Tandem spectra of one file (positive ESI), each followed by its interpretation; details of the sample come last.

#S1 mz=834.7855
593.547	100	C38H73O4+
565.544	26
577.515	14	C37H69O4+
834.773	11
563.539	10	C37H71O3+
371.054	6
551.493	3
575.501	2
Assignment: Best ion formula, uncertain: C53H104NO5+. This scan alone may not settle the call. Estimated probability 0.74. It comes off at 653 s.

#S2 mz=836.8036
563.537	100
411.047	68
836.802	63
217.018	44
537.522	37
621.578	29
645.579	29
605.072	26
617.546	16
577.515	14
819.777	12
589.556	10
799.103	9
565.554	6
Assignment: Best ion formula, uncertain: C53H106NO5+. It comes off at 656 s.

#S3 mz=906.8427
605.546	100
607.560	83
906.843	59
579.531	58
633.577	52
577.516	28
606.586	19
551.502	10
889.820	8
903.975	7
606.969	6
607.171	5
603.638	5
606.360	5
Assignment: Best ion formula, uncertain: C57H110NO6+. The selected precursor is its M+2 isotope peak. It comes off at 656 s.

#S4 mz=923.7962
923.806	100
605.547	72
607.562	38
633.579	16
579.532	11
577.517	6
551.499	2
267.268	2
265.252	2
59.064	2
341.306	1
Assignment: Ion C58H108NaO6+, likely [M+Na]+ of C58H108O6; structure open. This scan alone may not settle the call. Estimated probability 0.84. It comes off at 656 s.

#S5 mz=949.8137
949.825	100	precursor
944.861	36
647.595	18
645.578	14
601.518	12
629.547	4
617.549	3
59.065	3
671.597	3
927.836	2
575.504	2
643.564	2
923.802	2
603.528	2	C37H72NaO4+
Assignment: Best ion formula, uncertain: C60H110NaO6+. This ion alone may not settle the call. Estimated probability 0.88. It comes off at 657 s.

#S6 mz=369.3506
369.351	100	precursor
161.132	11	C12H17+
147.116	10	C11H15+
175.147	5
135.117	4	C10H15+
215.180	4	C16H23+
243.211	3	C18H27+
149.132	3	C11H17+
233.225	3
203.178	2	C15H23+
259.241	2	C19H31+
287.271	2
257.227	2	C19H29+
189.163	2	C14H21+
Assignment: Tentatively Cholesterol, CC(C)CCCC(C)C1CCC2C3CC=C4CC(O)CCC4(C)C3CCC12C or a related isomer (C27H46O, [M+H-H2O]+). Estimated probability 0.61. It comes off at 657 s.
Structure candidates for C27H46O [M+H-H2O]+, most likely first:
  0.40 Cholesterol, CC(C)CCCC(C)C1CCC2C3CC=C4CC(O)CCC4(C)C3CCC12C
  0.60 something else

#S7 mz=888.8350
607.563	100	C39H75O4+
591.569	60	C39H75O3+
853.726	41
589.554	38	C39H73O3+
853.797	21	C57H105O4+
580.534	15	C36H70NO4+
871.808	14	C57H107O5+
601.518	12
587.540	9	C39H71O3+
579.531	8	C37H71O4+
552.505	8
603.529	6
551.503	5	C35H67O4+
615.571	4
Assignment: Ion C57H110NO5+, likely [M+NH4]+ of C57H106O5; structure open. Estimated probability 0.92. It comes off at 658 s.

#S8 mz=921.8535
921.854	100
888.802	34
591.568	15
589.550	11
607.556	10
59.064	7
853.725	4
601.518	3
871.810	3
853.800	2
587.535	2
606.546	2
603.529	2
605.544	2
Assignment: Best ion formula, uncertain: C57H113N2O6+. This ion alone may not settle the call. It comes off at 658 s.

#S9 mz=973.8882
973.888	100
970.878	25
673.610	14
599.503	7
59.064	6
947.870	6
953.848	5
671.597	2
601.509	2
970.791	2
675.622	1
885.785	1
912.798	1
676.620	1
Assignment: Composition C61H117N2O6+; not identified further. This ion alone may not settle the call. It comes off at 659 s.

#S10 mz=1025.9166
1025.918	100	precursor
1010.907	46
713.640	37
599.500	20
993.876	12	C64H115NO6+•
711.627	5
59.063	4
715.654	3	C42H87N2O6+
627.533	2
925.820	2
601.516	1
687.619	1
940.837	1
975.871	1
Assignment: Best ion formula, uncertain: C65H121N2O6+. This ion alone may not settle the call. Estimated probability 0.82. It comes off at 667 s.

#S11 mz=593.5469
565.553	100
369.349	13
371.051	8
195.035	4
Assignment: Losses from the precursor: CO to 565.553. Tentative formulas, best first: C38H73O4+ 0.47. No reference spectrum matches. It comes off at 668 s.

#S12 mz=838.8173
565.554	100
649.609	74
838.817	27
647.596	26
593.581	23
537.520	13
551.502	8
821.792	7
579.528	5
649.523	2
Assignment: Composition C53H108NO5+; not identified further. This scan alone may not settle the call. It comes off at 668 s.

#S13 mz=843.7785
843.773	100	precursor
565.554	91	C37H73O3+
649.609	34	C42H81O4+
537.522	14	C35H69O3+
647.594	13	C42H79O4+
593.583	12
838.819	10
551.502	9	C35H67O4+
579.531	6	C37H71O4+
821.789	6
838.785	5
838.631	4
838.681	4
838.857	2
Assignment: Best ion formula, uncertain: C55H103O5+. It comes off at 668 s.

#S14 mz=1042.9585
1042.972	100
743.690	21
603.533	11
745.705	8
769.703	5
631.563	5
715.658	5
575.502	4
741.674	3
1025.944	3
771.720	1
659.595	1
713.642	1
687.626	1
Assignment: Best ion formula, uncertain: C67H126NO6+. It comes off at 707 s.

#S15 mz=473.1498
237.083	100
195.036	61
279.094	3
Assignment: Tentative formulas, best first: C18H25N4O11+ 0.11. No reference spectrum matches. It comes off at 741 s.

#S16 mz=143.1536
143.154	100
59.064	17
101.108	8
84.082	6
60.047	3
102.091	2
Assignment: Best ion formula, uncertain: C8H19N2+. This spectrum alone may not be enough to confirm it. It comes off at 780 s.

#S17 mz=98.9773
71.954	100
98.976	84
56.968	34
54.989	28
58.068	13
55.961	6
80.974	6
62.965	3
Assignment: Likely inorganic or metal-containing ion. Estimated probability 0.80. It comes off at 788 s.

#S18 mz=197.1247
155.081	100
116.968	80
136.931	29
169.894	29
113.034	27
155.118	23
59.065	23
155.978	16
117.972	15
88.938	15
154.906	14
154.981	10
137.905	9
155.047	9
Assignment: Formula: undetermined. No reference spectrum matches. It comes off at 790 s.

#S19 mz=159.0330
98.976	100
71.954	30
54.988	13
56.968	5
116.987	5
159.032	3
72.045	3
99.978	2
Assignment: Likely inorganic or metal-containing ion. Estimated probability 0.80. It comes off at 802 s.

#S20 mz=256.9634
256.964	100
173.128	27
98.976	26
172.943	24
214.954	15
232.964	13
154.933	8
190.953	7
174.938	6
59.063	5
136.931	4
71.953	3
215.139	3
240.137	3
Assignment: Likely inorganic or metal-containing ion. Estimated probability 0.80. It comes off at 805 s.

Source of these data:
Species: Rattus norvegicus
Study design: Rats received bilateral rotator cuff tears of the supraspinatus muscle. Muscle lipidomes were profiled at 0, 10, 30 and 60 days after surgery to follow changes over time.
Preparation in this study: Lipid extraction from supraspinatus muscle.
This injection: material: supraspinatus muscle; health: rotator cuff tear; setting: left shoulder; time: 60 days after surgery
Project: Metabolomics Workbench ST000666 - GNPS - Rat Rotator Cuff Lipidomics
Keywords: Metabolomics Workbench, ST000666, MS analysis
